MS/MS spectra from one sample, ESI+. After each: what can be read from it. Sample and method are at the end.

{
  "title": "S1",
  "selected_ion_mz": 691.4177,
  "peaks": [[301.1412, 37, "C16H22NaO4+"], [385.3272, 5], [413.2650, 100, "C24H38NaO4+"], [509.1868, 9], [565.2496, 35], [582.2760, 5], [623.2969, 46], [691.4196, 29, "C40H60NaO8+ precursor"]]
}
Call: Ion C40H60NaO8+, likely [M+Na]+ of C40H60O8; structure open. A better scan would help confirm this. Estimated probability 0.75. RT 203 s.
Ranked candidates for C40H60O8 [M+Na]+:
- CCC(C)C(=O)c1c(O)c(CC=C(C)C)c(O)c(C(CCCCC(C)C)c2c(O)c(CC=C(C)C)c(O)c(C(O)C(C)CC)c2O)c1O (in silico) 0.14
- not listed 0.86

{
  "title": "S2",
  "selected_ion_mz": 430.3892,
  "peaks": [[129.0570, 2], [147.0661, 4, "C6H11O4+"], [156.1397, 4, "C9H18NO+"], [174.1487, 16, "C9H20NO2+"], [241.1811, 4], [259.1931, 9], [297.2780, 18, "C19H37O2+"], [301.1411, 10], [338.3402, 5, "C22H44NO+ (C3H8O3 lost)"], [350.3438, 7, "C23H44NO+ (C2H8O3 lost)"], [371.3158, 27, "C22H43O4+ (C3H9N lost)"], [388.3465, 3], [413.3586, 2], [430.3895, 100, "C25H52NO4+ precursor"]]
}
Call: Tentative composition C25H52NO4+. A better scan would help confirm this. Estimated probability 0.73. RT 251 s.

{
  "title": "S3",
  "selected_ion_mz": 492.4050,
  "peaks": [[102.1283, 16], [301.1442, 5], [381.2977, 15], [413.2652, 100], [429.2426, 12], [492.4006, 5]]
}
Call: Tentative composition C30H54NO4+. A better scan would help confirm this. Some main peaks are unassigned, so the spectrum may be mixed. RT 220 s.

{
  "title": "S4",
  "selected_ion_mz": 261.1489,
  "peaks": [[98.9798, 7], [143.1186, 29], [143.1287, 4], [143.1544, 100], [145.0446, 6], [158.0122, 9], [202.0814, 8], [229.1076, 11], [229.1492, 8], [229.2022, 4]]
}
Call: Tentative composition C16H21O3+. A better scan would help confirm this. Some main peaks are unassigned, so the spectrum may be mixed. RT 204 s.

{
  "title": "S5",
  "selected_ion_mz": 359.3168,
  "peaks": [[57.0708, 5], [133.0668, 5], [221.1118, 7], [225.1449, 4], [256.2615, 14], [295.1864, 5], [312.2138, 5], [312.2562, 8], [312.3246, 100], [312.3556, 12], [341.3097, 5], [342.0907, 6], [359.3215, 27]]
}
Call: Tentative composition C21H43O4+. A better scan would help confirm this. Some main peaks are unassigned, so the spectrum may be mixed. RT 222 s.

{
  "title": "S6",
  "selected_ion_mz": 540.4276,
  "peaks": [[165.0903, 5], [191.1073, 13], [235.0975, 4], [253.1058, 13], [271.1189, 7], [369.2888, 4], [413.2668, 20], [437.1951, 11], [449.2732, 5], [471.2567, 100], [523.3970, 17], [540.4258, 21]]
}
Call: Tentative composition C31H58NO6+. Another ion of the same compound would help confirm this. Some main peaks are unassigned, so the spectrum may be mixed. RT 193 s.

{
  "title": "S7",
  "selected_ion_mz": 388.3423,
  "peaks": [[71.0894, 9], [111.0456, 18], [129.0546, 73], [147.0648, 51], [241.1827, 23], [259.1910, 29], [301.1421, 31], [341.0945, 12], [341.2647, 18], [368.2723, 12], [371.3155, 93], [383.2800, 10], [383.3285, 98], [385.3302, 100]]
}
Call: Tentative composition C22H46NO4+. Some main peaks are unassigned, so the spectrum may be mixed. RT 205 s.

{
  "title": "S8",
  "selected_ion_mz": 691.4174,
  "peaks": [[301.1402, 41, "C16H22NaO4+"], [358.3674, 10], [413.2665, 100], [447.2917, 9], [473.2688, 10, "C29H38NaO4+"], [478.3884, 59], [691.4110, 23]]
}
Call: Ion C40H60NaO8+, likely [M+Na]+ of C40H60O8; structure open. A better scan would help confirm this. Estimated probability 0.73. RT 216 s.
Ranked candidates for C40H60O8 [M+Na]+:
- CCC(C)C(=O)c1c(O)c(CC=C(C)C)c(O)c(C(CCCCC(C)C)c2c(O)c(CC=C(C)C)c(O)c(C(O)C(C)CC)c2O)c1O (in silico) 0.10
- not listed 0.90

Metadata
Organism: Mus musculus
Method: QTOF positive mode
Material: retinal tissue
Sex: male
Time: 1 year old
Title: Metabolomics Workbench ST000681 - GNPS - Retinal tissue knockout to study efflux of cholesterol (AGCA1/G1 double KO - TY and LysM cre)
Keywords: Metabolomics Workbench, ST000681, MS analysis
MassIVE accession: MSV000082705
